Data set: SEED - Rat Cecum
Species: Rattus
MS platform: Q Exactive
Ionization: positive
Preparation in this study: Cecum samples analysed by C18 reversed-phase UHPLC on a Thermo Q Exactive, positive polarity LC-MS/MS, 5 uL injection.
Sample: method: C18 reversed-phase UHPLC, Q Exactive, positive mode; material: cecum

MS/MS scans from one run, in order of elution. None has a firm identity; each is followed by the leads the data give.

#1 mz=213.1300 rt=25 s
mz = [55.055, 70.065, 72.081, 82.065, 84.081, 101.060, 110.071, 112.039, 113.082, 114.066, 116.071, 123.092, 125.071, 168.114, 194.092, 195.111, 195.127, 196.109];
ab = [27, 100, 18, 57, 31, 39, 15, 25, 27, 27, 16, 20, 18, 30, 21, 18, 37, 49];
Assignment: By mass alone: 55.055 C4H7+.

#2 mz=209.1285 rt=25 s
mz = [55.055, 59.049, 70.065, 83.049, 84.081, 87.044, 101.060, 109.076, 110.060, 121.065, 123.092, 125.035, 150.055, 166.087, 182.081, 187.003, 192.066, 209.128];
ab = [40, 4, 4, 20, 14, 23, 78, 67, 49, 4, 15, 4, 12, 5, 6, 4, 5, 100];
annotation = ["C4H7+", "C3H7O+", "C4H8N+", "C5H7O+", "C5H10N+", "C4H7O2+", "C5H9O2+", "C6H9N2+", "C6H8NO+ loss of C5H9NO", "C8H9O+ loss of C3H8N2O", "C7H11N2+ loss of C4H6O2", "C5H5N2O2+ loss of C6H12", "C8H8NO2+ loss of C3H9N", "C9H12NO2+ loss of C2H5N", "", "", "", "precursor"]
Assignment: Ion formula probably C11H17N2O2+.

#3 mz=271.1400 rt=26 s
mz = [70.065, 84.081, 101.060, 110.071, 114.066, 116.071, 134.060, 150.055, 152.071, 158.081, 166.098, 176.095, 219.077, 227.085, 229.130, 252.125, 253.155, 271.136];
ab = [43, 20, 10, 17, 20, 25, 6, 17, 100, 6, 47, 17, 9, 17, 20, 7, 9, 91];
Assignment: Mass differences fit C2H2O to 229.130. Tentative formulas, best first: C11H19N4O4+ 0.50. The first would be C11H18N4O4 as [M+H]+. If C11H19N4O4+: assigned ions: 229.130 C9H17N4O3+, 166.098 C8H12N3O+, 158.081 C7H12NO3+, 152.071 C8H10NO2+, 150.055 C8H8NO2+, 134.060 C8H8NO+, 116.071 C5H10NO2+, 114.066 C4H8N3O+, 110.071 C5H8N3+, 101.060 C5H9O2+, 84.081 C5H10N+, 70.065 C4H8N+.

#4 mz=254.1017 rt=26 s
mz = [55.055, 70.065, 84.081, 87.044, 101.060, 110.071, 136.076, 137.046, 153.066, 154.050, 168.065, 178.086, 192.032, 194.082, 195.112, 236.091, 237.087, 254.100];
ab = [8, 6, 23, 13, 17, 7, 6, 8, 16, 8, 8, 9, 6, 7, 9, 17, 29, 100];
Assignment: Mass differences fit H2O to 236.091, C2H4O2 to 194.082. By mass alone: 168.065 C8H10NO3+, 154.050 C7H8NO3+, 137.046 C5H5N4O+, 136.076 C8H10NO+, 110.071 C5H8N3+, 101.060 C5H9O2+, 87.044 C4H7O2+, 84.081 C5H10N+, 70.065 C4H8N+, 55.055 C4H7+. Often a marker: 136.076 (tyrosine immonium), 110.071 (histidine immonium), 84.081 (lysine or pipecolate immonium); isomers are possible.

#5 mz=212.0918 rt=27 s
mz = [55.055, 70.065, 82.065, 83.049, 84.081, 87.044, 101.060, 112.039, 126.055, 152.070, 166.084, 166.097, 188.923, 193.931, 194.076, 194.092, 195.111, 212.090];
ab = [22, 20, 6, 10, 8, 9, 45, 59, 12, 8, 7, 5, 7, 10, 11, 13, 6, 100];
annotation = ["C4H7+", "C4H8N+", "C5H8N+", "C5H7O+", "C5H10N+", "C4H7O2+", "C5H9O2+", "C5H6NO2+", "C6H8NO2+ loss of C4H6O2", "C8H10NO2+ loss of C2H4O2", "", "", "", "", "", "", "", "precursor"]
Assignment: Likely formula C10H13NO4 ([M+H]+, ion C10H14NO4+).

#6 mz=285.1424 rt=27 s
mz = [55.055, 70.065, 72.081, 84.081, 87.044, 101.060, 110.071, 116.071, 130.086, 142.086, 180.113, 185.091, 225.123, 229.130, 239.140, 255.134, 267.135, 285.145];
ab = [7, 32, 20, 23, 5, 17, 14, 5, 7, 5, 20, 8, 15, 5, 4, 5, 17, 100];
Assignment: By mass alone: 142.086 C7H12NO2+, 130.086 C6H12NO2+, 116.071 C5H10NO2+, 110.071 C5H8N3+, 101.060 C5H9O2+, 87.044 C4H7O2+, 84.081 C5H10N+, 72.081 C4H10N+, 70.065 C4H8N+, 55.055 C4H7+. Often a marker: 110.071 (histidine immonium), 84.081 (lysine or pipecolate immonium), 70.065 (proline immonium); isomers are possible.

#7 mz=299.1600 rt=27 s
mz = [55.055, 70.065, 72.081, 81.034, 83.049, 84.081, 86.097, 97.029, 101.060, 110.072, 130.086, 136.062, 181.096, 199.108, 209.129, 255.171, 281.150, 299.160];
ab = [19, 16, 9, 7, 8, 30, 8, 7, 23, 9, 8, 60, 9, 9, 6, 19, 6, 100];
annotation = ["C4H7+", "C4H8N+", "C4H10N+", "C5H5O+", "C5H7O+", "C5H10N+", "C5H12N+", "C5H5O2+", "C5H9O2+", "", "C6H12NO2+", "", "C9H13N2O2+", "C9H15N2O3+", "C11H17N2O2+ loss of C3H6O3", "C13H23N2O3+ loss of CO2", "C14H21N2O4+ loss of H2O", "precursor"]
Assignment: Ion formula probably C14H23N2O5+. Likely class: Carboxylic acids and derivatives.

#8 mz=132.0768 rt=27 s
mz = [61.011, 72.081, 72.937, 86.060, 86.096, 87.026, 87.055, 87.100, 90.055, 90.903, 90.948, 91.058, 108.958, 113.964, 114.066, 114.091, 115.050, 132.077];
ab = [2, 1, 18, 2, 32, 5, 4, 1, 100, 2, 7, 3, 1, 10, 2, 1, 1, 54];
annotation = ["", "", "", "", "", "", "", "", "C3H8NO2+ loss of CH2N2", "", "", "", "", "", "", "", "", "precursor"]
Assignment: Likely Creatine, CN(CC(=O)O)C(=N)N (C4H9N3O2, [M+H]+). Likely class: Carboxylic acids and derivatives.
Ranked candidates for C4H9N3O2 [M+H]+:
- 0.87 Creatine, CN(CC(=O)O)C(=N)N
- 0.13 other

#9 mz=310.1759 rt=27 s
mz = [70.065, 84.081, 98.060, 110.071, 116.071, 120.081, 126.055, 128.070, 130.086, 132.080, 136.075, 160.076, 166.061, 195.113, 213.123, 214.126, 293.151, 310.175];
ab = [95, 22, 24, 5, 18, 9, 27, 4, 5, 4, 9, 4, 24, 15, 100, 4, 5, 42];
annotation = ["C4H8N+", "C5H10N+", "C5H8NO+", "C5H8N3+", "C5H10NO2+", "C8H10N+", "C6H8NO2+", "C6H10NO2+", "C6H12NO2+", "", "C8H10NO+", "", "C7H8N3O2+", "C10H15N2O2+", "C10H17N2O3+ loss of C5H7NO", "", "C15H21N2O4+ loss of NH3", "precursor"]
Assignment: [M+H]+ of C15H23N3O4; probably Pro-Pro-Pro, O=C(O)C1CCCN1C(=O)C1CCCN1C(=O)C1CCCN1 or a near isomer.
Ranked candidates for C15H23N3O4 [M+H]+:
- 0.76 Pro-Pro-Pro, O=C(O)C1CCCN1C(=O)C1CCCN1C(=O)C1CCCN1
- 0.24 other

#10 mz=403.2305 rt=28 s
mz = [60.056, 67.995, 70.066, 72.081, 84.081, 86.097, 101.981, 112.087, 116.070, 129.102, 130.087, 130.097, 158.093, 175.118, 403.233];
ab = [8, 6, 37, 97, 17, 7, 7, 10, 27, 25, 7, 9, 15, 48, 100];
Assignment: By mass alone: 158.093 C6H12N3O2+, 130.097 C5H12N3O+, 129.102 C6H13N2O+, 116.070 C5H10NO2+, 86.097 C5H12N+, 84.081 C5H10N+, 72.081 C4H10N+, 70.066 C4H8N+. Often a marker: 84.081 (lysine or pipecolate immonium), 70.066 (proline immonium); isomers are possible.

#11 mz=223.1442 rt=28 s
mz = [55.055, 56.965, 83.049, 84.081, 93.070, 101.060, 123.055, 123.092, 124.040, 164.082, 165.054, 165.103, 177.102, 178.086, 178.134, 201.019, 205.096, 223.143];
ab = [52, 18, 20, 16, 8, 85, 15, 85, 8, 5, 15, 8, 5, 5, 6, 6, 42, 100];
annotation = ["C4H7+", "", "C5H7O+", "C5H10N+", "C7H9+", "C5H9O2+", "C6H7N2O+", "C7H11N2+", "C6H6NO2+ loss of C6H13N", "", "", "C9H13N2O+ loss of C3H6O", "C10H13N2O+ loss of C2H6O", "C10H12NO2+ loss of C2H7N", "", "", "", "precursor"]
Assignment: Ion formula probably C12H19N2O2+.

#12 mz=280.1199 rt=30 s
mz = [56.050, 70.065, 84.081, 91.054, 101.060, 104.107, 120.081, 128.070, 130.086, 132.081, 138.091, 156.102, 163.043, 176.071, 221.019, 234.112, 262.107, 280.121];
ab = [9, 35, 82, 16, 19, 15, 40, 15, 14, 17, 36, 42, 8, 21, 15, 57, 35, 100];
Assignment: By mass alone: 156.102 C8H14NO2+, 138.091 C8H12NO+, 132.081 C9H10N+, 130.086 C6H12NO2+, 128.070 C6H10NO2+, 120.081 C8H10N+, 104.107 C5H14NO+, 101.060 C5H9O2+, 91.054 C7H7+, 84.081 C5H10N+, 70.065 C4H8N+, 56.050 C3H6N+. Often a marker: 120.081 (phenylalanine immonium), 104.107 (choline), 91.054 (benzyl or tropylium); isomers are possible.

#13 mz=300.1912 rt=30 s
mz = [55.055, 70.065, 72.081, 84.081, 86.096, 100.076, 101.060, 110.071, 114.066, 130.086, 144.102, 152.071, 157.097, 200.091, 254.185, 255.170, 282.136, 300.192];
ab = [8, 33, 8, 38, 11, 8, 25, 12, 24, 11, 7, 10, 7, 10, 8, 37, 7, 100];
annotation = ["C4H7+", "C4H8N+", "C4H10N+", "C5H10N+", "C5H12N+", "C5H10NO+", "C5H9O2+", "C5H8N3+", "C4H8N3O+", "C6H12NO2+", "C7H14NO2+", "C8H10NO2+", "C7H13N2O2+", "C9H14NO4+", "", "C13H23N2O3+ loss of CH3NO", "", "precursor"]
Assignment: Ion formula probably C14H26N3O4+. This ion alone may not settle the call.

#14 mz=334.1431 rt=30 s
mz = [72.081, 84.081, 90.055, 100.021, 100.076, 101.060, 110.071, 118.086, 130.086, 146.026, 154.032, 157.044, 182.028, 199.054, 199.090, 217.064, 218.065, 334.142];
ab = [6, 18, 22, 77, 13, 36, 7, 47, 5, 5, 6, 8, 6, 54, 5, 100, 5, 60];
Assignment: By mass alone: 130.086 C6H12NO2+, 118.086 C5H12NO2+, 110.071 C5H8N3+, 101.060 C5H9O2+, 100.076 C5H10NO+, 90.055 C3H8NO2+, 84.081 C5H10N+, 72.081 C4H10N+. Often a marker: 84.081 (lysine or pipecolate immonium); isomers are possible. Tentative formulas, best first: C13H24N3O5S+ 0.24.

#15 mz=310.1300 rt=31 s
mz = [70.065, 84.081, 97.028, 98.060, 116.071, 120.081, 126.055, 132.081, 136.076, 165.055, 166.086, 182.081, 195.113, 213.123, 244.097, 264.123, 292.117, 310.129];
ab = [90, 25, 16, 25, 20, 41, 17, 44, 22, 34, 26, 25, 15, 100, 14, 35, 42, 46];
annotation = ["C4H8N+", "C5H10N+", "C5H5O2+", "C5H8NO+", "C5H10NO2+", "C8H10N+", "C6H8NO2+", "C9H10N+", "C8H10NO+", "C9H9O3+", "C9H12NO2+", "C9H12NO3+", "", "", "C14H14NO3+ loss of CH6O3", "C14H18NO4+ loss of CH2O2", "C15H18NO5+ loss of H2O", "precursor"]
Assignment: Ion formula probably C15H20NO6+.

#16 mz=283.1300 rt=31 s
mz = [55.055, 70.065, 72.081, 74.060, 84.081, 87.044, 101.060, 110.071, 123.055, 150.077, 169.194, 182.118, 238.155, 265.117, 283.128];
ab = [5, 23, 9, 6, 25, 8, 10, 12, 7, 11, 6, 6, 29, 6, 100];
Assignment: By mass alone: 150.077 C6H8N5+, 110.071 C5H8N3+, 101.060 C5H9O2+, 87.044 C4H7O2+, 84.081 C5H10N+, 74.060 C3H8NO+, 72.081 C4H10N+, 70.065 C4H8N+, 55.055 C4H7+. Often a marker: 110.071 (histidine immonium), 84.081 (lysine or pipecolate immonium), 70.065 (proline immonium); isomers are possible.

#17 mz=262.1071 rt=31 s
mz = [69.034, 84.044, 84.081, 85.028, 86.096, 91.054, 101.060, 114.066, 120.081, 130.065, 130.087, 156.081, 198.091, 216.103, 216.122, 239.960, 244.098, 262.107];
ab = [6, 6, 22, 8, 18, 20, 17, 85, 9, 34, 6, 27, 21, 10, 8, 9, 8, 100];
annotation = ["C4H5O+", "C4H6NO+", "C5H10N+", "C4H5O2+", "", "C7H7+", "C5H9O2+", "", "C8H10N+", "C9H8N+", "C6H12NO2+", "C11H10N+", "C13H12NO+ loss of CH2O2 + H2O", "", "", "", "", "precursor"]
Assignment: Ion formula probably C14H16NO4+.
Ranked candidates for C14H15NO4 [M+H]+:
- 0.12 CC(=O)C=CC(=O)NC(Cc1ccccc1)C(=O)O (in silico)
- 0.88 other

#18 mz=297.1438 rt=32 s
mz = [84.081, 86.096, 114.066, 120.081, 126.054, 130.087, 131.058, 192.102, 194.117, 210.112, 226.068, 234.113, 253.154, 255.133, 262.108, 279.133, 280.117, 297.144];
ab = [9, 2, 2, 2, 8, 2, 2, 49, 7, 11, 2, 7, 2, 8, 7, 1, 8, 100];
annotation = ["C5H10N+", "", "", "C8H10N+", "C6H8NO2+", "C6H12NO2+", "", "C11H14NO2+", "C11H16NO2+", "C11H16NO3+ loss of C3H5NO2", "", "C13H16NO3+ loss of CH5NO2", "", "C12H19N2O4+ loss of C2H2O", "C14H16NO4+ loss of H2O + NH3", "", "", "precursor"]
Assignment: Likely formula C14H20N2O5 ([M+H]+, ion C14H21N2O5+). Likely class: Carboxylic acids and derivatives. A better scan would help confirm this.
Ranked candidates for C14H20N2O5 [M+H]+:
- 0.07 CC(=O)NC(CCCCn1cc(O)c(=O)cc1C)C(=O)O (in silico)
- 0.05 CC(=O)NC(CCCCn1ccc(=O)c(O)c1C)C(=O)O (in silico)
- 0.04 CC(=O)NC(CCCCNCC(=O)c1ccco1)C(=O)O (in silico)
- 0.84 other

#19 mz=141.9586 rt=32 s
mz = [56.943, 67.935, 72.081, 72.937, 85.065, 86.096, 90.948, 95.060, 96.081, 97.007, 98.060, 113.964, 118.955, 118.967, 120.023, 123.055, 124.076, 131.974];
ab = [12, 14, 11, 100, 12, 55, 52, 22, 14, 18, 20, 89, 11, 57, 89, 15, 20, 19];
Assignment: Likely inorganic or metal-containing ion.

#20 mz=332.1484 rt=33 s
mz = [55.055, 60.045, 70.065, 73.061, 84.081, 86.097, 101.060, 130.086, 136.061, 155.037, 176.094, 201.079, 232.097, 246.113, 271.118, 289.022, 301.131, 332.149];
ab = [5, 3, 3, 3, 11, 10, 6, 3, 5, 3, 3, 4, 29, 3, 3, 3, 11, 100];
annotation = ["C4H7+", "C2H6NO+", "C4H8N+", "", "C5H10N+", "C5H12N+", "C5H9O2+", "C6H12NO2+", "C4H10NO4+", "", "", "C12H11NO2+•", "C13H14NO3+", "C14H16NO3+ loss of C4H6O2", "", "", "C17H19NO4+•", "precursor"]
Assignment: Ion formula probably C18H22NO5+. A better scan would help confirm this.
Ranked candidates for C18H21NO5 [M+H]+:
- 0.24 Undulatine, COc1c2c(cc3c1OCO3)C13CCN(C2)C1CC(OC)C1OC13
- 0.76 other

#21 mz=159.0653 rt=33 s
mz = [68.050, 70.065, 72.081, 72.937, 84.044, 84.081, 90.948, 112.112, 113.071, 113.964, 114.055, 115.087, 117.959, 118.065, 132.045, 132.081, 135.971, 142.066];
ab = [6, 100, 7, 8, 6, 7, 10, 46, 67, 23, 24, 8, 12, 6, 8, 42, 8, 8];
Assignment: By mass alone: 114.055 C5H8NO2+, 113.071 C5H9N2O+, 84.044 C4H6NO+, 68.050 C4H6N+.

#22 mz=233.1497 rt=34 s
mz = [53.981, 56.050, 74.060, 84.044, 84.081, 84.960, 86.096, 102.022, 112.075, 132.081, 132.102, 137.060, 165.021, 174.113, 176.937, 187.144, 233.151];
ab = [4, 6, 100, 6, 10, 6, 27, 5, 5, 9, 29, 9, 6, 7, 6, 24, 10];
annotation = ["", "C3H6N+", "C3H8NO+", "C4H6NO+", "C5H10N+", "", "C5H12N+", "", "C6H10NO+", "C9H10N+", "C6H14NO2+", "C8H9O2+ loss of C2H12N2O2", "", "C8H16NO3+ loss of C2H5NO", "", "C9H19N2O2+ loss of CH2O2", "precursor"]
Assignment: Likely formula C10H20N2O4 ([M+H]+, ion C10H21N2O4+). Likely class: Carboxylic acids and derivatives.
Ranked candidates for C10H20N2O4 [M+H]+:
- 0.30 Threonylleucine, CC(C)CC(NC(=O)C(N)C(C)O)C(=O)O
- 0.10 Thr-Ile, CCC(C)C(NC(=O)C(N)C(C)O)C(=O)O
- 0.60 other

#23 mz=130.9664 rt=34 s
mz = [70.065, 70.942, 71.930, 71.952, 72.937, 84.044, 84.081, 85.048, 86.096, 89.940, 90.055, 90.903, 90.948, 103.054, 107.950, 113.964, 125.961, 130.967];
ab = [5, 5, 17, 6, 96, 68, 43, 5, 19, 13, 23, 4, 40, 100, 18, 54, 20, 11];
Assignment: Likely iron adduct ion: FeC2H5NO2+.

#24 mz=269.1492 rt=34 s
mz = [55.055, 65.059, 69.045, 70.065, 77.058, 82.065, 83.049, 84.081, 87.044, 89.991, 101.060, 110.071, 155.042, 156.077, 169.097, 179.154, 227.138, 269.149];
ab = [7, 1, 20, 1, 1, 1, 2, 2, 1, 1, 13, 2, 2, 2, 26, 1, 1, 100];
annotation = ["C4H7+", "", "C3H5N2+", "C4H8N+", "", "C5H8N+", "C5H7O+", "C5H10N+", "C4H7O2+", "", "C5H9O2+", "", "", "", "C8H13N2O2+", "C11H19N2+ loss of C2H2O4", "C11H19N2O3+ loss of C2H2O", "precursor"]
Assignment: Ion formula probably C13H21N2O4+. This ion alone may not settle the call.

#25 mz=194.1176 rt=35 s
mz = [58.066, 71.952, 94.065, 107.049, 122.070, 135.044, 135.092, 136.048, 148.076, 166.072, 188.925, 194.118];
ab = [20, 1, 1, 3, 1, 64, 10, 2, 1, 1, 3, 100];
annotation = ["C3H8N+", "", "", "C7H7O+ loss of C4H9NO", "", "C8H7O2+ loss of C3H9N", "", "", "", "", "", "precursor"]
Assignment: Tentatively (4-carboxyphenyl)methyl-trimethylazanium, C[N+](C)(C)Cc1ccc(C(=O)O)cc1 (C11H16NO2, [M]+).
Ranked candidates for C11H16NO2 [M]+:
- 0.57 (4-carboxyphenyl)methyl-trimethylazanium, C[N+](C)(C)Cc1ccc(C(=O)O)cc1
- 0.06 (3-carboxyphenyl)methyl-trimethylazanium, C[N+](C)(C)Cc1cccc(C(=O)O)c1
- 0.37 other
